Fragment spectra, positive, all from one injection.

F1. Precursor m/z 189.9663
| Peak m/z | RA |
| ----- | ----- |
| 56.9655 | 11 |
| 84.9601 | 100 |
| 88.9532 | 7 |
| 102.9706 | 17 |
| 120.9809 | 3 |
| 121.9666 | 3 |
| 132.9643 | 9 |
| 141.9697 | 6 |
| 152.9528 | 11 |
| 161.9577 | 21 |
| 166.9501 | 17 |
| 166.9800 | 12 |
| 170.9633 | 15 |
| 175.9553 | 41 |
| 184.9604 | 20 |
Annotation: Likely inorganic or metal-containing ion. Estimated probability 0.80. Elutes at 2.9 min.

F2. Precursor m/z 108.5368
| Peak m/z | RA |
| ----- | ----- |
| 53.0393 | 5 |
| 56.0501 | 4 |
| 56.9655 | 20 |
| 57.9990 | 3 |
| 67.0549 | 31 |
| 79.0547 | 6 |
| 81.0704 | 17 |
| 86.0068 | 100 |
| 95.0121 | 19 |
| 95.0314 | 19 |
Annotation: No confident match or formula. Elutes at 2.9 min.

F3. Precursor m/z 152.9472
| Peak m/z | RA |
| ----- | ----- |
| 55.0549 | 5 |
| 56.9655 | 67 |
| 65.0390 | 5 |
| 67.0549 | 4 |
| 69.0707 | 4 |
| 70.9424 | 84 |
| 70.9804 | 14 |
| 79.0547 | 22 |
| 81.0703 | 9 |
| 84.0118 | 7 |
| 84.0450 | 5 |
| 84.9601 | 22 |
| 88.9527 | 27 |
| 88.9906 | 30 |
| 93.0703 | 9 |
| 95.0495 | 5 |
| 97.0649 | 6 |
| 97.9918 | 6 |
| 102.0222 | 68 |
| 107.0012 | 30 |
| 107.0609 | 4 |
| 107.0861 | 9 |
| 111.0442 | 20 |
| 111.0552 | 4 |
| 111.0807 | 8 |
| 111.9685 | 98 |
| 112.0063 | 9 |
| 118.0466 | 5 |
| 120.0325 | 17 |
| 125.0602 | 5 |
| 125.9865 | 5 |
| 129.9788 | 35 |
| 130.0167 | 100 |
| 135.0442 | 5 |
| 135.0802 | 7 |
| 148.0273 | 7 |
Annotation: No annotation. Elutes at 2.9 min.

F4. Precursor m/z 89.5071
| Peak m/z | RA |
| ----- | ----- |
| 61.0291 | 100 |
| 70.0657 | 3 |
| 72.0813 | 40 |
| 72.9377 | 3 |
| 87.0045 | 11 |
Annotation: Unknown. Elutes at 2.8 min.

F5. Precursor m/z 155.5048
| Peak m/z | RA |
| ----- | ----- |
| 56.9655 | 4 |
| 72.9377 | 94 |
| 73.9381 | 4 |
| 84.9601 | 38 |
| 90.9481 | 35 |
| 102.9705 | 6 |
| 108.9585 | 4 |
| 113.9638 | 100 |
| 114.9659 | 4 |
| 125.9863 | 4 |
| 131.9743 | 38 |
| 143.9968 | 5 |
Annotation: Likely inorganic or metal-containing ion. Estimated probability 0.80. Elutes at 2.9 min.

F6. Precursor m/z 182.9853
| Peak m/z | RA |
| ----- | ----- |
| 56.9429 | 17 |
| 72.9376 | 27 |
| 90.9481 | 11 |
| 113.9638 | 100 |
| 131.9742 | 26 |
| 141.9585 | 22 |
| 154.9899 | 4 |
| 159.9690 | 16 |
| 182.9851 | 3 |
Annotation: Likely inorganic or metal-containing ion. Estimated probability 0.80. Elutes at 2.8 min.

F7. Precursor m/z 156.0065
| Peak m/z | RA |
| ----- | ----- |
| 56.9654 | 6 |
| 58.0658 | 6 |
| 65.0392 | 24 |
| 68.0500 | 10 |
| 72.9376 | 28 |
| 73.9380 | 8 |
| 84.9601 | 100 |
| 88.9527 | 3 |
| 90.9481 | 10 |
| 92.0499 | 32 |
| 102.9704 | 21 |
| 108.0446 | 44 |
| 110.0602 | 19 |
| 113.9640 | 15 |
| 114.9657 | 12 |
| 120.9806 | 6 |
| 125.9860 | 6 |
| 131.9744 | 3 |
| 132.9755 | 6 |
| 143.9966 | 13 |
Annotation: Likely inorganic or metal-containing ion. This scan alone may not settle the call. Estimated probability 0.78. Elutes at 2.8 min.

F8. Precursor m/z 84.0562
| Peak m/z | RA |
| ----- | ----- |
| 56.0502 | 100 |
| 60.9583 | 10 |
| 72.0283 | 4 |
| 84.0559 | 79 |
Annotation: Ion C3H6N3+, likely [M+H]+ of C3H5N3; structure open. Elutes at 2.8 min.

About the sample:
Instrument: Q Exactive Plus
Setting: city: Thomaston
Extract: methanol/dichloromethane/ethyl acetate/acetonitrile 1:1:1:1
State: GA
Material: backyard soil
Method: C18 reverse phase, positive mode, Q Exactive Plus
Title: Universtiy of Oklahoma USA soils 2019
